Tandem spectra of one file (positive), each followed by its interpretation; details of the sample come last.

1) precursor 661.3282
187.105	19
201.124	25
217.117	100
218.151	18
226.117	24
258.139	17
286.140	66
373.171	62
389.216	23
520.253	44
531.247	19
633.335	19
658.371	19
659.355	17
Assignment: Precursor loses CO to 633.335. RT = 220 s

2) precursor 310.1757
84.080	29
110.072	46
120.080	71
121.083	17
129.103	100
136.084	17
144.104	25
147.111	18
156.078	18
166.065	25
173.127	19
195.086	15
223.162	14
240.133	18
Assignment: By mass alone: 129.103 C6H13N2O+, 120.080 C8H10N+, 84.080 C5H10N+. Tentative formulas, best first: C15H24N3O4+, score 0.33. RT = 212 s

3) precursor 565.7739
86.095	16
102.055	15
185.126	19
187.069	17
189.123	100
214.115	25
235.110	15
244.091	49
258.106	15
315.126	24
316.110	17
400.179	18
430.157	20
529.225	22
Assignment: By mass alone: 102.055 C4H8NO2+, 86.095 C5H12N+. RT = 202 s

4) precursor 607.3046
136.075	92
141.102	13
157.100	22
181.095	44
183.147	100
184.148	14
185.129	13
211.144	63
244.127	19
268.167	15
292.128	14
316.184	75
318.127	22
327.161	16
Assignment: Tentative composition C28H43N6O9+. This scan alone may not settle the call. Confidence 0.65. RT = 178 s.
Peak formulas, by exact mass: 292.128 C14H18N3O4+; 244.127 C8H16N6O3+•; 211.144 C11H19N2O2+; 141.102 C7H13N2O+; 136.075 C8H10NO+

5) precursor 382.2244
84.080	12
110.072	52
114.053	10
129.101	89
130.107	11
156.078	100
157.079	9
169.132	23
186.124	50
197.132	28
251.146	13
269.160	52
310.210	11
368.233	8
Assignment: By mass alone: 84.080 C5H10N+. RT = 168 s

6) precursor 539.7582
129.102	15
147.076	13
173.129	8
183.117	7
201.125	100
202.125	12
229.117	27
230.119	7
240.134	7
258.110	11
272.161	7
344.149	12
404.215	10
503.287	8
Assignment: By mass alone: 147.076 C5H11N2O3+, 129.102 C6H13N2O+. RT = 209 s

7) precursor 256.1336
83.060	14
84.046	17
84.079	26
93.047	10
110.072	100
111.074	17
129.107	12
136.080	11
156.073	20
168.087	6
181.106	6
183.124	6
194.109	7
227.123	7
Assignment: By mass alone: 83.060 C4H7N2+. RT = 204 s

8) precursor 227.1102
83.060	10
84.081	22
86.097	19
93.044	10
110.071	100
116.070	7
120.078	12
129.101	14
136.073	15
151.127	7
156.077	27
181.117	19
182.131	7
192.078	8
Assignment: By mass alone: 116.070 C5H10NO2+, 83.060 C4H7N2+. RT = 185 s

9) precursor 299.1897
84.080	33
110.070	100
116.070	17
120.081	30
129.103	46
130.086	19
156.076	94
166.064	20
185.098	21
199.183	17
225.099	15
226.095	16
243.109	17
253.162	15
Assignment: By mass alone: 129.103 C6H13N2O+, 120.081 C8H10N+, 110.070 C5H8N3+, 84.080 C5H10N+. RT = 202 s

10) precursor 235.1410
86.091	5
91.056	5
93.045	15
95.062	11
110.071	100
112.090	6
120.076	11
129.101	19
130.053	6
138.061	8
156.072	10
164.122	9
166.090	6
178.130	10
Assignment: Unknown. RT = 190 s

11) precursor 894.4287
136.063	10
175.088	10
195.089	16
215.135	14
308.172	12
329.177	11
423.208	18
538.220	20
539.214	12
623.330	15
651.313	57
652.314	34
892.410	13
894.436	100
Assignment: Unknown. RT = 217 s

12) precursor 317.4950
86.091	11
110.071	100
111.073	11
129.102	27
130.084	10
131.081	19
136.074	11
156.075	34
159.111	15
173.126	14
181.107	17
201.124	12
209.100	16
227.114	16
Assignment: No confident match or formula. RT = 182 s

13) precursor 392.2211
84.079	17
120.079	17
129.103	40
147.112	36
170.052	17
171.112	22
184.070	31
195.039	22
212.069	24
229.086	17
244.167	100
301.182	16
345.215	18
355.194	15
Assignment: By mass alone: 147.112 C6H15N2O2+. RT = 168 s

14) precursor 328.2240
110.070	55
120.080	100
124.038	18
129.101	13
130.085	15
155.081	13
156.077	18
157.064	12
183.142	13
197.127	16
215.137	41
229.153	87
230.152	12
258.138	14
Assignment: Ion C16H30N3O4+, likely [M+H]+ of C16H29N3O4; structure open. This scan alone may not settle the call. Confidence 0.74. RT = 180 s.
Ranked candidates for C16H29N3O4 [M+H]+: Ile-Pro-Val, CCC(C)C(N)C(=O)N1CCCC1C(=O)NC(C(=O)O)C(C)C (0.15); Ile-Val-Pro, CCC(C)C(N)C(=O)NC(C(=O)N1CCCC1C(=O)O)C(C)C (0.07); Leu-Pro-Val, CC(C)CC(N)C(=O)N1CCCC1C(=O)NC(C(=O)O)C(C)C (0.03); something else (0.75)
Peak formulas, by exact mass: 229.153 C11H21N2O3+; 197.127 C10H17N2O2+; 157.064 C11H9O+; 156.077 C6H10N3O2+; 155.081 C7H11N2O2+; 130.085 C6H12NO2+; 120.080 C8H10N+; 110.070 C5H8N3+

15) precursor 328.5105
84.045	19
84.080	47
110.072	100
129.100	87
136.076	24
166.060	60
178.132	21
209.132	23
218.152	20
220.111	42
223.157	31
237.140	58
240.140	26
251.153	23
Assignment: By mass alone: 84.080 C5H10N+. RT = 207 s

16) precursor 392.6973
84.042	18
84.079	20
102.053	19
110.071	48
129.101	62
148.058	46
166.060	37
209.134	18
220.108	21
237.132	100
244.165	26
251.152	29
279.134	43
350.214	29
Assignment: By mass alone: 110.071 C5H8N3+. RT = 192 s

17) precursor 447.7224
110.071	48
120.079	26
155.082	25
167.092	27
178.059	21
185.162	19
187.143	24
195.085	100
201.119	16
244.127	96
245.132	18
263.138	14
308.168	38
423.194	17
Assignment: No confident match or formula. RT = 216 s

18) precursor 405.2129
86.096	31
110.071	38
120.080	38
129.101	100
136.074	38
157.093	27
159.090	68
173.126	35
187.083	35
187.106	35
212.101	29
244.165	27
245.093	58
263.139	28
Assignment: By mass alone: 120.080 C8H10N+, 110.071 C5H8N3+, 86.096 C5H12N+. RT = 191 s

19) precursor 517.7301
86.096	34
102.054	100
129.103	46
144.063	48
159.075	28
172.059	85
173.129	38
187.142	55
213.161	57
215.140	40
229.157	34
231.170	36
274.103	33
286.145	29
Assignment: By mass alone: 129.103 C6H13N2O+, 102.054 C4H8NO2+, 86.096 C5H12N+. RT = 213 s

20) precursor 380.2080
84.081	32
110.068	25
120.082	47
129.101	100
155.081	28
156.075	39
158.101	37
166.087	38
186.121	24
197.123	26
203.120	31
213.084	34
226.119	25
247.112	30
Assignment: By mass alone: 166.087 C9H12NO2+, 84.081 C5H10N+. RT = 198 s

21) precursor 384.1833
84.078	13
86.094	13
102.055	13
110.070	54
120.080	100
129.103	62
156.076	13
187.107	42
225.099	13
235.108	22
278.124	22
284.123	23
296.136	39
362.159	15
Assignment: By mass alone: 156.076 C6H10N3O2+, 129.103 C6H13N2O+, 120.080 C8H10N+, 110.070 C5H8N3+, 102.055 C4H8NO2+. RT = 217 s

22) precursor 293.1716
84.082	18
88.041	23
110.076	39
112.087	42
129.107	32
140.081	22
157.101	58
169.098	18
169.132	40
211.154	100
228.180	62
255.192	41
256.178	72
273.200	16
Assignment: Unassigned. RT = 192 s

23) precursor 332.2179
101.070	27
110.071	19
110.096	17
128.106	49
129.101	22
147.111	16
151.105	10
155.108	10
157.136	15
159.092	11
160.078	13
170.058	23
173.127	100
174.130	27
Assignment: By mass alone: 110.096 C7H12N+, 101.070 C4H9N2O+. RT = 176 s

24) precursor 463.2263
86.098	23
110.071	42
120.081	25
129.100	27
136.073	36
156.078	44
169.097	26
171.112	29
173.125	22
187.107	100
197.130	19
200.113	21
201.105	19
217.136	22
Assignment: By mass alone: 120.081 C8H10N+. RT = 181 s

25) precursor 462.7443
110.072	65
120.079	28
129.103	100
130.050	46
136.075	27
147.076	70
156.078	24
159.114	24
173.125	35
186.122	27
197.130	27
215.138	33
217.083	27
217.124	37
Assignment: By mass alone: 147.076 C5H11N2O3+, 130.050 C5H8NO3+, 129.103 C6H13N2O+. RT = 213 s

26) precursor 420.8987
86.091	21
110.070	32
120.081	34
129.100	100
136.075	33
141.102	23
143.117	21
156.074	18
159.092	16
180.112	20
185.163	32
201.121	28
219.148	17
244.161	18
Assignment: By mass alone: 141.102 C7H13N2O+, 120.081 C8H10N+. RT = 205 s

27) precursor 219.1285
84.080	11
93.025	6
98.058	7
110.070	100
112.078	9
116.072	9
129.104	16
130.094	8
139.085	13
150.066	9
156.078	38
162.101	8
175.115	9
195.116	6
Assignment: The ion at 110.070 would be the monomer if this is a proton-bound dimer. RT = 183 s

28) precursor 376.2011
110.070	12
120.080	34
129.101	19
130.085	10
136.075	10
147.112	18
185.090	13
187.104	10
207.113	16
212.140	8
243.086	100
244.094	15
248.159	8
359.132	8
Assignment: By mass alone: 147.112 C6H15N2O2+, 120.080 C8H10N+, 110.070 C5H8N3+. RT = 191 s

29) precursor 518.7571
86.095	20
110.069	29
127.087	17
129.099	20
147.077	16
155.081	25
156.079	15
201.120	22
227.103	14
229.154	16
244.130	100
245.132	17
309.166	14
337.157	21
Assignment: By mass alone: 127.087 C6H11N2O+. RT = 219 s

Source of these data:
Species: Mus musculus
Instrument: maXis
Study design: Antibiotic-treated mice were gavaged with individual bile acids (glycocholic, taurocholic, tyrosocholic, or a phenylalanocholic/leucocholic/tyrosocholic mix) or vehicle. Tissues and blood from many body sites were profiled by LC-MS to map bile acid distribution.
Preparation in this study: Frozen tissue extracted with methanol-water (7:3), sulfadimethoxine internal standard; reverse phase C18 LC, ESI positive, maXis Impact HD QTOF.
Background: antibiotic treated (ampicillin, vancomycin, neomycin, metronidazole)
Health: healthy
Material: stomach
Extract: methanol-water (7:3)
Treatment: gavage of Tyrosocholic acid
Method: C18 reverse phase, ESI positive, maXis Impact HD
Project: Antibiotic Mice All Tissue
